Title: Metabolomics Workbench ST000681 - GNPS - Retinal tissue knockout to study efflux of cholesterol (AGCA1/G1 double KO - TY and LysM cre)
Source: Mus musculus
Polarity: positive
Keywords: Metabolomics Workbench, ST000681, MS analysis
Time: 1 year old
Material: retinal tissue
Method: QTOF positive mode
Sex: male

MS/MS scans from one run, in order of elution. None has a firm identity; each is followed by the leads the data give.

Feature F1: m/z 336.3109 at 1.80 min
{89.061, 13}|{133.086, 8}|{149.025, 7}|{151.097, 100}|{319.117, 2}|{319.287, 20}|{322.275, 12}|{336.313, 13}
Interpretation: Likely Triethylene Glycol Monododecyl Ether, CCCCCCCCCCCCOCCOCCOCCO or a close isomer (C18H38O4, [M+NH4]+). Estimated probability 0.78.
Chance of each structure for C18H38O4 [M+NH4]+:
  0.78 Triethylene Glycol Monododecyl Ether, CCCCCCCCCCCCOCCOCCOCCO
  0.03 2-[2-[2-(10-methylundecoxy)ethoxy]ethoxy]ethanol, CC(C)CCCCCCCCCOCCOCCOCCO
  0.19 other
Peaks:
  m/z 151.097 C6H15O4+
  m/z 319.287 C18H39O4+
  m/z 336.313 C18H42NO4+ precursor

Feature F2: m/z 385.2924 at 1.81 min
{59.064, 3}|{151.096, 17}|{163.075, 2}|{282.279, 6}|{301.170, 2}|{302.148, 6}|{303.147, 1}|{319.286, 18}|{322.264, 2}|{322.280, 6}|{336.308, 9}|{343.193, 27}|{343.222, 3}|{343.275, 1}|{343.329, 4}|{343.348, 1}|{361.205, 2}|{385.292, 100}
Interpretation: Ion formula probably C20H42NaO5+. A better scan would help confirm this.

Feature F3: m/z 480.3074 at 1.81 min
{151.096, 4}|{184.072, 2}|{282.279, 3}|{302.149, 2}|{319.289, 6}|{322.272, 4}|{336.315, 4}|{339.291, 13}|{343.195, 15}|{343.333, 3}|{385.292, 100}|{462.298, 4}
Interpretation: Ion formula probably C23H47NO7P+.

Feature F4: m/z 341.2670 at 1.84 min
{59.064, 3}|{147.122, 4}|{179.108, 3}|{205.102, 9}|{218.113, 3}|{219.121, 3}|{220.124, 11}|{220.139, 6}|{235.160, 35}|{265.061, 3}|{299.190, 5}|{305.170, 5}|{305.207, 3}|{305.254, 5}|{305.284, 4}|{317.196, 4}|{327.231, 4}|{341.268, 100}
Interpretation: The ion is C18H38NaO4+. Another ion of the same compound would help confirm this.

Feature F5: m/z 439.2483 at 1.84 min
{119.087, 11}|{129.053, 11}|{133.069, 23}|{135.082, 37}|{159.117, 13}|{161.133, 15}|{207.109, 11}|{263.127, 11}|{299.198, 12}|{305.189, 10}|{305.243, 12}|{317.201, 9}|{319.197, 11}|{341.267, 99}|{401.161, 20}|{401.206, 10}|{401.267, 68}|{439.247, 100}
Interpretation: Small ions: 161.133 C12H17+, 159.117 C12H15+, 135.082 C9H11O+.

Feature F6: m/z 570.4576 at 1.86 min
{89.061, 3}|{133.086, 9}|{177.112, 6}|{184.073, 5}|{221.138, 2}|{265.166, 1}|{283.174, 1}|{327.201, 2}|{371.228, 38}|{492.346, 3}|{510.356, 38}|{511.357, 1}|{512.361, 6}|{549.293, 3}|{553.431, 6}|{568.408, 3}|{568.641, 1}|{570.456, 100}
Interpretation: Ion C29H64NO9+, likely [M+NH4]+ of C29H60O9; structure open. Estimated probability 0.89.
Chance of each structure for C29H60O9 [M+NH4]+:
  0.23 CCCCCCCCCCCC(C)OCCOCCOCCOCCOCCOCCOCCOCCO
  0.06 CCCCCCCCCCCCCOCCOCCOCCOCCOCCOCCOCCOCCO
  0.03 CCCCCCC(CCCCCC)OCCOCCOCCOCCOCCOCCOCCOCCO (in silico)
  0.68 other
Peaks:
  m/z 89.061 C4H9O2+
  m/z 133.086 C6H13O3+
  m/z 177.112 C8H17O4+
  m/z 221.138 C10H21O5+
  m/z 327.201 C14H31O8+
  m/z 371.228 C16H35O9+
  m/z 553.431 C29H61O9+
  m/z 570.456 C29H64NO9+ precursor

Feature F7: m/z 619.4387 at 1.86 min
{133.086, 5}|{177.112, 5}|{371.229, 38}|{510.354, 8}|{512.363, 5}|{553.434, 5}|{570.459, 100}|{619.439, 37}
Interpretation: Ion formula probably C31H64NaO10+. Another ion of the same compound would help confirm this. Much of the strong signal is not assigned to this ion.

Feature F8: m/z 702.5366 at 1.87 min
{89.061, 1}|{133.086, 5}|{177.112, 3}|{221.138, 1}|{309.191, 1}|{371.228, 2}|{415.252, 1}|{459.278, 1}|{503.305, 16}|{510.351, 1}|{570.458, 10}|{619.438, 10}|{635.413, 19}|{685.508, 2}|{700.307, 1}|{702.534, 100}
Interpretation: Ion formula probably C35H76NO12+.

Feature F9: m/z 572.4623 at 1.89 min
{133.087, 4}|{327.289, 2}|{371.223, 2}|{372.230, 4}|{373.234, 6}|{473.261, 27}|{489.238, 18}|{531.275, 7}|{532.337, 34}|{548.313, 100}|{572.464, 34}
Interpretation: Ion formula probably C29H64NO9+. The selected precursor is its M+2 isotope peak.

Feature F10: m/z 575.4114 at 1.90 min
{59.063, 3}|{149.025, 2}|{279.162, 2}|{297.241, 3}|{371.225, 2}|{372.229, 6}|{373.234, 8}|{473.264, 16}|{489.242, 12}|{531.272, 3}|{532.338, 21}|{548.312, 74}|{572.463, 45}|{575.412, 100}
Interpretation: The ion is C29H60NaO9+. Another ion of the same compound would help confirm this. Much of the strong signal is not assigned to this ion.

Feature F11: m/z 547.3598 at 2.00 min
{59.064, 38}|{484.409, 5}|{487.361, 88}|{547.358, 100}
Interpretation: The ion is C27H56KO8+. Another ion of the same compound would help confirm this.

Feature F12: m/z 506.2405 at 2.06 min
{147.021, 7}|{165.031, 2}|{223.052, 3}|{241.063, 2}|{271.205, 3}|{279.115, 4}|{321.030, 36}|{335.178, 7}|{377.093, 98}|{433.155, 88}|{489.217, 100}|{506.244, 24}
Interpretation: Ion C23H42NO7P2+, likely [M+NH4]+ of C23H38O7P2; structure open. Estimated probability 0.81.
Chance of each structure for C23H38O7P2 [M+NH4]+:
  0.18 CC(C)(C)c1cc(C(C)(C)C)c(OP2OCC3(CO2)COP(=O)(O)OC3)c(C(C)(C)C)c1 (in silico)
  0.82 other
Peaks:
  m/z 147.021 C5H8O3P+
  m/z 321.030 C11H15O7P2+
  m/z 377.093 C15H23O7P2+
  m/z 433.155 C19H31O7P2+
  m/z 489.217 C23H39O7P2+
  m/z 506.244 C23H42NO7P2+ precursor

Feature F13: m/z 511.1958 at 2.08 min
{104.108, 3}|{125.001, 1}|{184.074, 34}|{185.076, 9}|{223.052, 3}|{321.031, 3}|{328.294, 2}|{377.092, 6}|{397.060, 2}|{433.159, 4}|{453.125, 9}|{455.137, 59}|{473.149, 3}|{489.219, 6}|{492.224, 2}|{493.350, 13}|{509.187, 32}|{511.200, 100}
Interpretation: Neutral losses: C4H8 to 455.137. Small ions: 104.108 C5H14NO+.

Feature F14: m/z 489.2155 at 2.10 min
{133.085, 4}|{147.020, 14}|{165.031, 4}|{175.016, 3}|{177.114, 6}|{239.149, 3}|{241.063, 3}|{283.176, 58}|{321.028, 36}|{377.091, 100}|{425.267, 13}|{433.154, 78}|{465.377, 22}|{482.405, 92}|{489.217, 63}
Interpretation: Ion formula probably C23H39O7P2+. Another ion of the same compound would help confirm this. Estimated probability 0.77.
Peaks:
  m/z 133.085 C6H13O3+
  m/z 147.020 C5H8O3P+
  m/z 165.031 C5H10O4P+
  m/z 177.114 C8H17O4+
  m/z 321.028 C11H15O7P2+
  m/z 377.091 C15H23O7P2+
  m/z 433.154 C19H31O7P2+
  m/z 489.217 C23H39O7P2+ precursor

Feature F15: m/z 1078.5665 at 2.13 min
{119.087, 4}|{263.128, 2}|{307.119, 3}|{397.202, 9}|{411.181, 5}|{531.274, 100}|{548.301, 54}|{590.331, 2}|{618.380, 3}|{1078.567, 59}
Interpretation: Ion formula probably C66H80NO12+. Another ion of the same compound would help confirm this. Much of the strong signal is not assigned to this ion.

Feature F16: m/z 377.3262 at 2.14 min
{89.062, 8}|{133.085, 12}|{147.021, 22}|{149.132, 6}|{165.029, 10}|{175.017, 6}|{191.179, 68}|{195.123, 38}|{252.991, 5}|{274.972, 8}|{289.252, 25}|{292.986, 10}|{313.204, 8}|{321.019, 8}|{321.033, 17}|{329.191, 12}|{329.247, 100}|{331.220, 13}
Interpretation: The ion is C21H45O5+. A better scan would help confirm this.

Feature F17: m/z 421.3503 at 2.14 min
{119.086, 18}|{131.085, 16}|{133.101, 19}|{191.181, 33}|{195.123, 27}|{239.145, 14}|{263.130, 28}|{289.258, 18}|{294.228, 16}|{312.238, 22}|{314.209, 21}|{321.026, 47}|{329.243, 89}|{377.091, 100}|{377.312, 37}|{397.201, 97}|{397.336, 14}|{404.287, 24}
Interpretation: Ion formula probably C23H49O6+. Another ion of the same compound would help confirm this. Much of the strong signal is not assigned to this ion.

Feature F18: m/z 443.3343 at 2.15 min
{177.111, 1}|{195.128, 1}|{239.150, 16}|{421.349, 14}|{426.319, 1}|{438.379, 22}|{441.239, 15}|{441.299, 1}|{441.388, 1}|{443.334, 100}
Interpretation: The ion is C23H48NaO6+. Another ion of the same compound would help confirm this.

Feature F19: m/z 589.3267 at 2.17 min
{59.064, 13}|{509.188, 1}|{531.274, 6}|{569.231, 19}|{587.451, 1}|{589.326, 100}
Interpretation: Ion formula probably C35H45N2O6+. Another ion of the same compound would help confirm this.

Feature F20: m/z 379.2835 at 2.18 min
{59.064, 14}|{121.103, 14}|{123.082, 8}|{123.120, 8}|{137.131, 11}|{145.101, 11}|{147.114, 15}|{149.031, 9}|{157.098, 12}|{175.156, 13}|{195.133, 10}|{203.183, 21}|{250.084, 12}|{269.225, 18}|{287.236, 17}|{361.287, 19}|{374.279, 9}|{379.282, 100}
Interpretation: Ion formula probably C23H39O4+.

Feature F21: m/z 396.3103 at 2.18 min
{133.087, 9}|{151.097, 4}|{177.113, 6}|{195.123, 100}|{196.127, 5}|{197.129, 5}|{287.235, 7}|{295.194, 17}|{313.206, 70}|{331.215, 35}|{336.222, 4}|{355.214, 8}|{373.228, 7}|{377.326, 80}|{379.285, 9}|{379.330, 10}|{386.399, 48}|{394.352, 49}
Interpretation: Ion formula probably C23H42NO4+. Another ion of the same compound would help confirm this. Much of the strong signal is not assigned to this ion.

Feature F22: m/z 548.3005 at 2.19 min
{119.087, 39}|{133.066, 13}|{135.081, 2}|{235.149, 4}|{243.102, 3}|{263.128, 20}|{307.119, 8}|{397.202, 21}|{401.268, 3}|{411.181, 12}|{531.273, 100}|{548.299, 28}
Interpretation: Ion C33H42NO6+, likely [M+NH4]+ of C33H38O6; structure open. Estimated probability 0.90.
Peaks:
  m/z 119.087 C9H11+
  m/z 133.066 C9H9O+
  m/z 235.149 C18H19+
  m/z 263.128 C15H19O4+
  m/z 307.119 C16H19O6+
  m/z 397.202 C24H29O5+
  m/z 411.181 C24H27O6+
  m/z 531.273 C33H39O6+
  m/z 548.299 C33H42NO6+ precursor

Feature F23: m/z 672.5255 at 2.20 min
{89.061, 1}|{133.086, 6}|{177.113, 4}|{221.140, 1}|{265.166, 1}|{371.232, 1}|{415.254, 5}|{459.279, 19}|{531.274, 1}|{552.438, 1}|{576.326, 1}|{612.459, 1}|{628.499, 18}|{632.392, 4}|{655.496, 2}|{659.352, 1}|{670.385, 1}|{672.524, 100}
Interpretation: Ion formula probably C34H74NO11+. Estimated probability 0.57.
Chance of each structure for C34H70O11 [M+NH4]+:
  0.49 CCCCCCCCCCCCCCOCCOCCOCCOCCOCCOCCOCCOCCOCCOCCO
  0.51 other
Peaks:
  m/z 133.086 C6H13O3+
  m/z 177.113 C8H17O4+
  m/z 221.140 C10H21O5+
  m/z 265.166 C12H25O6+
  m/z 415.254 C18H39O10+
  m/z 459.279 C20H43O11+
  m/z 655.496 C34H71O11+
  m/z 672.524 C34H74NO11+ precursor

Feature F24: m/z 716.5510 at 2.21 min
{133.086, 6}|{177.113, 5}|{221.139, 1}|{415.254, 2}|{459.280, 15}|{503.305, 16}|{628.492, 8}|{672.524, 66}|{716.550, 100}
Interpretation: Ion formula probably C36H78NO12+.

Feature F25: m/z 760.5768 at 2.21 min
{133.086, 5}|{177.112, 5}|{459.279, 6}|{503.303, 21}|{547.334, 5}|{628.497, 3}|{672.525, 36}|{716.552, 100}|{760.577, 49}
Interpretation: Ion formula probably C38H82NO13+. A better scan would help confirm this.
